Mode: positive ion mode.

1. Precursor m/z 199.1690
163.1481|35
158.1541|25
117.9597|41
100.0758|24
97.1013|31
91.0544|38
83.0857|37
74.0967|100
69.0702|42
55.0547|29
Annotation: C12H23O2+; most likely C12H22O2 as [M+H]+. No structure assigned. Retention 7.0 min.
Fragment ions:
  m/z 55.0547 C4H7+
  m/z 69.0702 C5H9+
  m/z 83.0857 C6H11+
  m/z 91.0544 C7H7+
  m/z 97.1013 C7H13+
  m/z 163.1481 C12H19+ (loss of 2 H2O)
Chance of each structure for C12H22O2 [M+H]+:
  Menthyl acetate, CC(=O)OC1CC(C)CCC1C(C)C, p=27%
  Citronellyl acetate, CC(=O)OCCC(C)CCC=C(C)C, p=7%
  other, p=66%

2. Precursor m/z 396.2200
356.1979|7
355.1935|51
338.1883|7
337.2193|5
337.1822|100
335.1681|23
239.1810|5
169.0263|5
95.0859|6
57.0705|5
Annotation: Formula candidates: C21H34NO4S+, score 0.75. The first would be C21H33NO4S as [M+H]+. If C21H34NO4S+: main product ions: 355.1935 C19H31O4S+, 337.2193 C20H33O2S+, 337.1822 C19H29O3S+, 335.1681 C19H27O3S+, 95.0859 C7H11+, 57.0705 C4H9+. Retention 7.0 min.

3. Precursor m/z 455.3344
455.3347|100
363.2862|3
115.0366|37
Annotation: C24H48NaO6+; most likely C24H48O6 as [M+Na]+. No structure assigned. Retention 7.0 min.
Fragment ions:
  m/z 115.0366 C3H8NaO3+
  m/z 363.2862 C21H40NaO3+ (loss of C3H8O3)
  m/z 455.3347 C24H48NaO6+ precursor

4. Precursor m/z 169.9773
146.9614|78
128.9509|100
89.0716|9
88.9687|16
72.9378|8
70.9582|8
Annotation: Reads as inorganic or metal-containing ion. Retention 7.0 min.

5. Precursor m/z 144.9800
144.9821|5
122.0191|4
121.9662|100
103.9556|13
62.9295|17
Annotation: Reads as inorganic or metal-containing ion. Retention 7.1 min.

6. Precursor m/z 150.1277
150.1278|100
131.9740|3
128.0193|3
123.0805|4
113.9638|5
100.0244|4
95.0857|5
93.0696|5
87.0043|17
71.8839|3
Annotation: The ion is C10H16N+. This scan alone may not settle the call. Retention 7.1 min.

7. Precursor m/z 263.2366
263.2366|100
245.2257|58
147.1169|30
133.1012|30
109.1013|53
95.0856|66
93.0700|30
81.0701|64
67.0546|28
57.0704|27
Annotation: The ion is C18H31O+. Class: Fatty Acyls. Retention 7.2 min.
Fragment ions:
  m/z 57.0704 C4H9+
  m/z 67.0546 C5H7+
  m/z 81.0701 C6H9+
  m/z 93.0700 C7H9+
  m/z 95.0856 C7H11+
  m/z 109.1013 C8H13+
  m/z 133.1012 C10H13+
  m/z 147.1169 C11H15+
  m/z 245.2257 C18H29+ (loss of H2O)
  m/z 263.2366 C18H31O+ precursor

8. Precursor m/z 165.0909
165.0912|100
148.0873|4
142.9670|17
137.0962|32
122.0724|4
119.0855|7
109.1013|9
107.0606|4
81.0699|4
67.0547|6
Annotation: C10H13O2+; most likely C10H12O2 as [M+H]+. No structure assigned. Retention 7.2 min.
Fragment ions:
  m/z 67.0547 C5H7+ (loss of C5H6O2)
  m/z 81.0699 C6H9+ (loss of C4H4O2)
  m/z 109.1013 C8H13+ (loss of C2O2)
  m/z 119.0855 C9H11+ (loss of CH2O2)
  m/z 122.0724 C8H10O+•
  m/z 137.0962 C9H13O+ (loss of CO)
  m/z 165.0912 C10H13O2+ precursor
Chance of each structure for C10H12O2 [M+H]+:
  Duroquinone, CC1=C(C)C(=O)C(C)=C(C)C1=O, p=36%
  CC1=C2CCC(C)C=C2OC1=O, p=4%
  other, p=60%

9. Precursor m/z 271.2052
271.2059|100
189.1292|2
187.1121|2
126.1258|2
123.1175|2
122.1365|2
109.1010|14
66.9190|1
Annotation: Ion formula probably C19H27O+. Retention 7.2 min.
Fragment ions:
  m/z 109.1010 C8H13+
  m/z 123.1175 C9H15+
  m/z 187.1121 C13H15O+ (loss of C6H12)
  m/z 271.2059 C19H27O+ precursor
Chance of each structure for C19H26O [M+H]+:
  4-ethenyl-4,8-dimethyl-1-phenylnona-1,7-dien-3-ol, C=CC(C)(CCC=C(C)C)C(O)C=Cc1ccccc1, p=7%
  CCc1c(C)ccc2c1C(=O)CC1C(C)CCCC21C (in silico), p=6%
  other, p=87%

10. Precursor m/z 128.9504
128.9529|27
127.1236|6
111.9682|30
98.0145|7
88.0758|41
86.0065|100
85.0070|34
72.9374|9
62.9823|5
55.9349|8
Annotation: No confident match or formula. Retention 7.2 min.

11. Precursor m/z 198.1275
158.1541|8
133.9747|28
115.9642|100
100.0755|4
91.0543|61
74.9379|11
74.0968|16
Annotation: The ion is C14H16N+. Much of the strong signal is not assigned to this ion. Retention 7.3 min.

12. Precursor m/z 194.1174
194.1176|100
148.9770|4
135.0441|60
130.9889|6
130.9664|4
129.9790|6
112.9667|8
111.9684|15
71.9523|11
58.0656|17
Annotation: C11H16NO2+; most likely C11H16NO2 as [M]+. No structure assigned. Retention 7.3 min.
Fragment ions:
  m/z 58.0656 C3H8N+
  m/z 135.0441 C8H7O2+ (loss of C3H9N)
  m/z 194.1176 C11H16NO2+ precursor
Chance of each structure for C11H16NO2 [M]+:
  (4-carboxyphenyl)methyl-trimethylazanium, C[N+](C)(C)Cc1ccc(C(=O)O)cc1, p=53%
  other, p=47%

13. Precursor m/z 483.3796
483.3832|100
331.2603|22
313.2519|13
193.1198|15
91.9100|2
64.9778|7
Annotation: Ion formula probably C30H52NaO3+. This scan alone may not settle the call. Retention 7.4 min.
Fragment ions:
  m/z 193.1198 C10H18NaO2+
  m/z 313.2519 C22H33O+
  m/z 331.2603 C20H36NaO2+
  m/z 483.3832 C30H52NaO3+ precursor

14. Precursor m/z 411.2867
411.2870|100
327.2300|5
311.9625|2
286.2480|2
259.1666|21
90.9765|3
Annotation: Ion formula probably C25H40NaO3+. Retention 7.4 min.
Fragment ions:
  m/z 259.1666 C15H24NaO2+
  m/z 327.2300 C20H32NaO2+ (loss of C5H8O)
  m/z 411.2870 C25H40NaO3+ precursor

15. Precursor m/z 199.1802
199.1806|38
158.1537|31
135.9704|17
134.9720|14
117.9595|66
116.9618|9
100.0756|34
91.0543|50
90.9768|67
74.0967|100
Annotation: Ion formula probably C11H23N2O+. Class: Organic carbonic acids and derivatives. Retention 7.4 min.
Fragment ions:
  m/z 74.0967 C4H12N+
  m/z 91.0543 C7H7+
  m/z 100.0756 C5H10NO+ (loss of C6H13N)
  m/z 158.1537 C9H20NO+ (loss of C2H3N)
  m/z 199.1806 C11H23N2O+ precursor

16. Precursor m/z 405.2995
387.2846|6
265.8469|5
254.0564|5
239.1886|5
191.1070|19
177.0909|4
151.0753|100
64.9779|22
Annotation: Tentatively 11'-Carboxy-gamma-chromanol, Cc1c(O)cc2c(c1C)OC(C)(CCCC(C)CCCC(C)CCC(=O)O)CC2 or a related isomer (C25H40O4, [M+H]+). Retention 7.4 min.
Fragment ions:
  m/z 151.0753 C9H11O2+
  m/z 177.0909 C11H13O2+
  m/z 191.1070 C12H15O2+
Chance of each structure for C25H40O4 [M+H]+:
  11'-Carboxy-gamma-chromanol, Cc1c(O)cc2c(c1C)OC(C)(CCCC(C)CCCC(C)CCC(=O)O)CC2, p=42%
  other, p=58%

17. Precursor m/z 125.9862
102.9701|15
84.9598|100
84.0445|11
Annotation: Likely calcium adduct ion: CaC3H4NO2+. Retention 7.4 min.

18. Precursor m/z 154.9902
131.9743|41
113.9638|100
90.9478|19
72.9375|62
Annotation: Reads as inorganic or metal-containing ion. Retention 7.5 min.

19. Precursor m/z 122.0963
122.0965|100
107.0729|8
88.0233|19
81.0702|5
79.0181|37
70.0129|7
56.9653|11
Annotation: C8H12N+; most likely C8H11N as [M+H]+. No structure assigned. Retention 7.5 min.

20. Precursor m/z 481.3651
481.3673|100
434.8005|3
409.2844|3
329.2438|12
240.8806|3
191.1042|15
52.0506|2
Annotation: Ion formula probably C30H50NaO3+. This scan alone may not settle the call. Retention 7.5 min.

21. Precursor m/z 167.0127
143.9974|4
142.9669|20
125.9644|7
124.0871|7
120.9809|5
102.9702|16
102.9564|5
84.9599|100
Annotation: Reads as inorganic or metal-containing ion. Retention 7.6 min.

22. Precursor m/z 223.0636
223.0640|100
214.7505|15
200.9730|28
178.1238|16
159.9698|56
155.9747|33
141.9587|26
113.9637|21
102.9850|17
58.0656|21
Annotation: Reads as inorganic or metal-containing ion. This scan alone may not settle the call. Retention 7.6 min.

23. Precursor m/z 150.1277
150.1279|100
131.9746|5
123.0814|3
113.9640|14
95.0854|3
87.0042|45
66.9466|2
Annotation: Ion formula probably C10H16N+. Retention 7.7 min.

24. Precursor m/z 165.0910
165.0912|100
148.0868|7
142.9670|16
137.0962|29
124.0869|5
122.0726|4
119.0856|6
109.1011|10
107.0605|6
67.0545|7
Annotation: C10H13O2+; most likely C10H12O2 as [M+H]+. No structure assigned. Retention 7.7 min.
Fragment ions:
  m/z 67.0545 C5H7+ (loss of C5H6O2)
  m/z 109.1011 C8H13+ (loss of C2O2)
  m/z 119.0856 C9H11+ (loss of CH2O2)
  m/z 122.0726 C8H10O+•
  m/z 137.0962 C9H13O+ (loss of CO)
  m/z 165.0912 C10H13O2+ precursor
Chance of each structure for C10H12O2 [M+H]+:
  Duroquinone, CC1=C(C)C(=O)C(C)=C(C)C1=O, p=62%
  CC1=C2CCC(C)C=C2OC1=O, p=4%
  other, p=34%

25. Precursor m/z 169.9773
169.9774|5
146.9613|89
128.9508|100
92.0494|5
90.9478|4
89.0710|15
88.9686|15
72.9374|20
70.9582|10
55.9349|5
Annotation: Reads as inorganic or metal-containing ion. Retention 7.7 min.

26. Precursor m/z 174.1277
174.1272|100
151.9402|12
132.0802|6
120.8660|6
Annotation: C12H16N+; most likely C12H15N as [M+H]+. No structure assigned. Retention 7.7 min.

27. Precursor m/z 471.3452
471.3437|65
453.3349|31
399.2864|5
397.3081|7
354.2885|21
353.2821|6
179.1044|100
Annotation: Losses from the precursor: H2O to 453.3349. Formula candidates: C28H48NaO4+, score 0.18. Retention 7.7 min.

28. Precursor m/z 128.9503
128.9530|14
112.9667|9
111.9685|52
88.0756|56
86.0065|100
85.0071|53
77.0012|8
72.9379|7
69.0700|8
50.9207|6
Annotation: Ion formula probably C2H3Cl2O2+. Much of the strong signal is not assigned to this ion. Retention 7.7 min.

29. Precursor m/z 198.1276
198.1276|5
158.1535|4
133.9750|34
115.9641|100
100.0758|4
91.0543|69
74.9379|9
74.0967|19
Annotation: The ion is C14H16N+. Much of the strong signal is not assigned to this ion. Retention 7.8 min.

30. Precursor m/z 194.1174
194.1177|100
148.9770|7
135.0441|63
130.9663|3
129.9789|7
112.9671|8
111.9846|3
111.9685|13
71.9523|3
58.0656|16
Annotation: C11H16NO2+; most likely C11H16NO2 as [M]+. No structure assigned. Retention 7.8 min.
Fragment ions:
  m/z 58.0656 C3H8N+
  m/z 135.0441 C8H7O2+ (loss of C3H9N)
  m/z 194.1177 C11H16NO2+ precursor
Chance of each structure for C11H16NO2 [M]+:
  (4-carboxyphenyl)methyl-trimethylazanium, C[N+](C)(C)Cc1ccc(C(=O)O)cc1, p=53%
  other, p=47%

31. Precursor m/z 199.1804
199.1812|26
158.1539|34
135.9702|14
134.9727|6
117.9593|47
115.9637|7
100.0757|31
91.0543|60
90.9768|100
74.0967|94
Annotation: Ion formula probably C11H23N2O+. Class: Organic carbonic acids and derivatives. Retention 7.9 min.
Fragment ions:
  m/z 74.0967 C4H12N+
  m/z 91.0543 C7H7+
  m/z 100.0757 C5H10NO+ (loss of C6H13N)
  m/z 158.1539 C9H20NO+ (loss of C2H3N)
  m/z 199.1812 C11H23N2O+ precursor

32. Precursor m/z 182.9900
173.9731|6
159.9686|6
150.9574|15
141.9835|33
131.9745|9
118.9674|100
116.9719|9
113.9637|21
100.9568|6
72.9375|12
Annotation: Reads as inorganic or metal-containing ion. Retention 8.0 min.

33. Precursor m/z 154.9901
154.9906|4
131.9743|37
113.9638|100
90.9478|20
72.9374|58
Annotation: Reads as inorganic or metal-containing ion. Retention 8.0 min.

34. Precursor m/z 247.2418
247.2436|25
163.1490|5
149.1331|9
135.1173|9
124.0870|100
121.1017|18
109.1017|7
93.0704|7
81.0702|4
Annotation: The ion is C18H31+. This scan alone may not settle the call. Much of the strong signal is not assigned to this ion. Retention 8.0 min.

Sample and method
Species: Rattus norvegicus
Instrument: Q Exactive
Study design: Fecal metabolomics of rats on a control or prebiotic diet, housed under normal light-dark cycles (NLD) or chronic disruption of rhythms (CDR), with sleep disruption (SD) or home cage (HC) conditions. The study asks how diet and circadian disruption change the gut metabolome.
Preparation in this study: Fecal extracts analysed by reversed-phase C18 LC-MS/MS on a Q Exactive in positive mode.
Setting: normal light-dark cycle
Material: feces
Treatment: prebiotic diet
Study: ONR Primary - Rat - fecal
Tags: ONR, Stool, metabolomics, sleep, GNPS
